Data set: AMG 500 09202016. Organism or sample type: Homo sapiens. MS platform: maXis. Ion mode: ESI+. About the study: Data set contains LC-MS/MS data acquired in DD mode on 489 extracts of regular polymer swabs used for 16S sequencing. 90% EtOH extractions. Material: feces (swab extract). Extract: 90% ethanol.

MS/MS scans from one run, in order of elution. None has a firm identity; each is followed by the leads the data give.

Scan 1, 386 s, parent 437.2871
++++ > 70 %: [437.2872 [C23H42NaO6+ (precursor)]]
++ 10–30 %: [377.2667 [C23H37O4+ loss of H5NaO2]]
+ ≤ 10 %: [95.0847 [C7H11+] 98.9849 107.0837 109.1005 [C8H13+] 123.1146 378.2686 399.4000 435.3046]
What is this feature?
Ion formula probably C23H42NaO6+. Estimated probability 0.65.

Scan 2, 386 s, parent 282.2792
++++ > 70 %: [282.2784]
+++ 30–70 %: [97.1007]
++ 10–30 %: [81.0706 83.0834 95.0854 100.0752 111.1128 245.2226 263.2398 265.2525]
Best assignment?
The ion is C18H36NO+.

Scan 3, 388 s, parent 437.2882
++++ > 70 %: [437.2874 [C23H42NaO6+ (precursor)]]
++ 10–30 %: [98.9846 377.2661 [C23H37O4+ loss of H5NaO2]]
+ ≤ 10 %: [81.0705 97.1001 [C7H13+] 109.1002 [C8H13+] 235.2417 [C17H31+] 283.2598 378.2703 435.3090]
What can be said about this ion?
Ion formula probably C23H42NaO6+. A better scan would help confirm this. Estimated probability 0.90.

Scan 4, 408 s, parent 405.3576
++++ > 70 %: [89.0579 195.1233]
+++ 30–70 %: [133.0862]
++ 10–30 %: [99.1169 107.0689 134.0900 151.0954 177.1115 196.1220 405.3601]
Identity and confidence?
The ion is C23H49O5+. A better scan would help confirm this.

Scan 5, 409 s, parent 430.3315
++++ > 70 %: [120.0802 [C8H10N+] 166.0857 [C9H12NO2+]]
++ 10–30 %: [428.3461]
+ ≤ 10 %: [121.0829 149.0600 167.0884 265.2495 384.3203 427.3385 430.3328 [C27H44NO3+ (precursor)]]
Annotation?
A weak lead: FA 18:1 amide of phenylalanine, C27H43NO3, [M+H]+. Estimated probability 0.60.

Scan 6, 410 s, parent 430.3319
++++ > 70 %: [120.0805 [C8H10N+]]
+++ 30–70 %: [166.0857 [C9H12NO2+]]
++ 10–30 %: [428.3688]
+ ≤ 10 %: [85.0294 93.0681 109.0986 121.0809 167.0898 428.3413 430.3283 [C27H44NO3+ (precursor)]]
What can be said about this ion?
A weak lead: FA 18:1 amide of phenylalanine, C27H43NO3, [M+H]+. A better scan would help confirm this. Estimated probability 0.56.

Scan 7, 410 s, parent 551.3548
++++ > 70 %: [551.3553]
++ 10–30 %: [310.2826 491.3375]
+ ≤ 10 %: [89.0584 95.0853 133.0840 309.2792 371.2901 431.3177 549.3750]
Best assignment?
Losses from the precursor: C6H12O6 to 371.2901. By mass alone: 95.0853 C7H11+.

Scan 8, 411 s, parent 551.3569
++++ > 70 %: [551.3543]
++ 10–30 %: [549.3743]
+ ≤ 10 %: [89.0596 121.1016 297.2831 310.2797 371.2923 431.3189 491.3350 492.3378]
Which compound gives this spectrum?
Ion formula probably C31H51O8+.

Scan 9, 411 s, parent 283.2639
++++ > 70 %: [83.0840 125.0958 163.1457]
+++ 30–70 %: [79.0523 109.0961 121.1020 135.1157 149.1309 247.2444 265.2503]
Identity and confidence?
By mass alone: 125.0958 C8H13O+.

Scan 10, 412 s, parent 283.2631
++++ > 70 %: [247.2423]
+++ 30–70 %: [83.0844 [C6H11+] 85.0995 107.0839 135.1165 [C10H15+] 139.1098 149.1326 [C11H17+] 153.1269 [C10H17O+] 177.1636 265.2521 [C18H33O+ loss of H2O]]
Best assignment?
Ion C18H35O2+, likely [M+H]+ of C18H34O2; structure open. A better scan would help confirm this. Estimated probability 0.80.

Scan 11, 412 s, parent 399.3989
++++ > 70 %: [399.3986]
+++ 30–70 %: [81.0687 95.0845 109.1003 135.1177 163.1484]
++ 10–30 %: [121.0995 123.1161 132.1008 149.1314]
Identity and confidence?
By mass alone: 149.1314 C11H17+, 123.1161 C9H15+, 109.1003 C8H13+, 95.0845 C7H11+.

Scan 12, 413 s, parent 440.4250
++++ > 70 %: [149.1316 [C11H17+] 399.3995 438.3265]
+++ 30–70 %: [81.0694 [C6H9+] 83.0841 95.0843 [C7H11+] 109.1000 [C8H13+] 123.1155 [C9H15+] 135.1157 [C10H15+] 163.1485]
Best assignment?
The ion is C31H54N+. Another ion of the same compound would help confirm this. Estimated probability 0.90.

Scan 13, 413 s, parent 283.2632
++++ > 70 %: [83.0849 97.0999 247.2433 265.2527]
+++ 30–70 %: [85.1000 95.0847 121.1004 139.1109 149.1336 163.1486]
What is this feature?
The ion is C18H35O2+.

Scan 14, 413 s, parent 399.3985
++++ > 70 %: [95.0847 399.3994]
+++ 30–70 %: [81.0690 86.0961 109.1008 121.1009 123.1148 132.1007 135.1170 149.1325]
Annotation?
By mass alone: 121.1009 C9H13+, 109.1008 C8H13+, 95.0847 C7H11+, 86.0961 C5H12N+, 81.0690 C6H9+.

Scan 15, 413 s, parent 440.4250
++++ > 70 %: [399.3981 [C29H51+ loss of C2H3N] 438.3287]
+++ 30–70 %: [81.0691 [C6H9+] 95.0848 [C7H11+] 109.0992 123.1165 [C9H15+] 135.1168 [C10H15+] 137.1312 [C10H17+] 149.1317 [C11H17+] 163.1480 [C12H19+]]
Annotation?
Ion formula probably C31H54N+. Another ion of the same compound would help confirm this. Estimated probability 0.89.

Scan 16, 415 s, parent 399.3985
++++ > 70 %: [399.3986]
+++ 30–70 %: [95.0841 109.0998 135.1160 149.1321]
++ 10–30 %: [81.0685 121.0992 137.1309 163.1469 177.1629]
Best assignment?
By mass alone: 163.1469 C12H19+, 149.1321 C11H17+, 135.1160 C10H15+.

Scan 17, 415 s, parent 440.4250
++++ > 70 %: [399.4003]
+++ 30–70 %: [81.0687 [C6H9+] 95.0848 [C7H11+] 109.1005 [C8H13+] 123.1159 [C9H15+] 135.1161 [C10H15+] 149.1321 [C11H17+] 163.1473 [C12H19+]]
++ 10–30 %: [121.1003 [C9H13+] 438.3239]
Annotation?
The ion is C31H54N+. Another ion of the same compound would help confirm this. Estimated probability 0.90.

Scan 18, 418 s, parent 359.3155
++++ > 70 %: [341.3057]
+++ 30–70 %: [85.1003 [C6H13+] 95.0850 [C7H11+] 267.2670 [C18H35O+ loss of C3H8O3]]
++ 10–30 %: [81.0694 [C6H9+] 83.0839 97.1004 [C7H13+] 99.1165 [C7H15+] 109.0993 342.3067]
Identity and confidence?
Probably MG 18:0, C21H42O4, as [M+H]+. Estimated probability 0.76.

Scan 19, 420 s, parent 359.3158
++++ > 70 %: [341.3031 [C21H41O3+ loss of H2O]]
+++ 30–70 %: [85.1003 [C6H13+] 95.0846 [C7H11+] 267.2694]
++ 10–30 %: [81.0688 [C6H9+] 97.1005 [C7H13+] 109.1005 [C8H13+] 123.1162 [C9H15+] 285.2784 [C18H37O2+ loss of C3H6O2] 342.3081]
What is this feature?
Probably MG 18:0, C21H42O4, as [M+H]+. Estimated probability 0.77.

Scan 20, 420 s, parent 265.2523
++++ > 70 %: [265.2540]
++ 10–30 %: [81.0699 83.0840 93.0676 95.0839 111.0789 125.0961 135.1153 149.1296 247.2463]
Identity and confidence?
By mass alone: 125.0961 C8H13O+, 81.0699 C6H9+.

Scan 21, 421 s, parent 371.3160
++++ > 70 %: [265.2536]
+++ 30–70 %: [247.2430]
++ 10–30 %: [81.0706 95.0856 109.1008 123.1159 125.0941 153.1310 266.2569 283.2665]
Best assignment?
Ion formula probably C22H43O4+.

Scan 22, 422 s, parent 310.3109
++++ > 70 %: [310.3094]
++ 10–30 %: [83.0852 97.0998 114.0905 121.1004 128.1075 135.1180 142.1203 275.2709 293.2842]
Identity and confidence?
Ion formula probably C20H40NO+.

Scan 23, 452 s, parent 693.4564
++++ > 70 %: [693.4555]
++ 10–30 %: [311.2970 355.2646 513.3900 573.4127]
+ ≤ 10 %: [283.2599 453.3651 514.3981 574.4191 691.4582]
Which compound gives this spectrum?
Losses from the precursor: C6H12O6 to 513.3900.

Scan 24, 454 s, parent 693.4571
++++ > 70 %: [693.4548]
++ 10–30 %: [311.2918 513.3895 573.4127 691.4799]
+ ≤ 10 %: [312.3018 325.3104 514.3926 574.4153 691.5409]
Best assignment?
Ion formula probably C39H65O10+.

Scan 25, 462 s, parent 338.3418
++++ > 70 %: [338.3417 [C22H44NO+ (precursor)]]
++ 10–30 %: [83.0846 [C6H11+] 97.1004 [C7H13+] 303.3047 321.3149 [C22H41O+ loss of NH3]]
+ ≤ 10 %: [81.0686 [C6H9+] 95.0844 [C7H11+] 111.1155 [C8H15+] 114.0905 [C6H12NO+] 149.1326 [C11H17+]]
Annotation?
A weak lead: FA 22:1 amide, C22H43NO, [M+H]+. Estimated probability 0.50.

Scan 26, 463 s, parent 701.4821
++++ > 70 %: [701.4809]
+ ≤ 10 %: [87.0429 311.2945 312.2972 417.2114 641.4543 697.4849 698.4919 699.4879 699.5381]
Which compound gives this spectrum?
Ion formula probably C36H70NaO11+. A better scan would help confirm this.

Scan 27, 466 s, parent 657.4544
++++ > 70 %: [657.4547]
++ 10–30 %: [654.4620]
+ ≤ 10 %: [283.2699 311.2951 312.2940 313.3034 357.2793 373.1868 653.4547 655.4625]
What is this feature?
The ion is C34H66NaO10+. A better scan would help confirm this.

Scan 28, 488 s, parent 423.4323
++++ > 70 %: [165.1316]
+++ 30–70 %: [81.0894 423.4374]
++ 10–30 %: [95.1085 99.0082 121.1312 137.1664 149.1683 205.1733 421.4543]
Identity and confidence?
No confident match or formula.

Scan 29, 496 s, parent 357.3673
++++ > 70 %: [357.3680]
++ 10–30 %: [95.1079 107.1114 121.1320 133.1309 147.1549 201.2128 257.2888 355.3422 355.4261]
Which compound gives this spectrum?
No annotation.

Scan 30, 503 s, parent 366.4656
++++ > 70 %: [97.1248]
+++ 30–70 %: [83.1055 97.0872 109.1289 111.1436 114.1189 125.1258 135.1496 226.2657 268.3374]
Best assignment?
Unknown.

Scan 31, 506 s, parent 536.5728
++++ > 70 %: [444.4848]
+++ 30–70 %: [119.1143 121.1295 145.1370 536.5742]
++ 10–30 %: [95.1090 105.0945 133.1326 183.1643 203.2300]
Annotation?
By mass alone: 133.1326 C6H17N2O+.

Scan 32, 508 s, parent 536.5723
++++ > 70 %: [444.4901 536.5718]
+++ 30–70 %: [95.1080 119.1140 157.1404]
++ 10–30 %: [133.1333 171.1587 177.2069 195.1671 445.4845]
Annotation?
By mass alone: 133.1333 C6H17N2O+.

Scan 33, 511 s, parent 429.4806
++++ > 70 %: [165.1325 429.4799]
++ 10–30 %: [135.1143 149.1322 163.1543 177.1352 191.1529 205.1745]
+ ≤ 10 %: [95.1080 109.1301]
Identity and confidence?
By mass alone: 163.1543 C6H19N4O+, 149.1322 C11H17+.

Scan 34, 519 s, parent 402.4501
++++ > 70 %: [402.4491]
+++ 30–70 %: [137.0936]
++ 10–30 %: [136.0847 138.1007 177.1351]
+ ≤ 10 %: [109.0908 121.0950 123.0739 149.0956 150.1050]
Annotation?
By mass alone: 149.0956 C10H13O+.
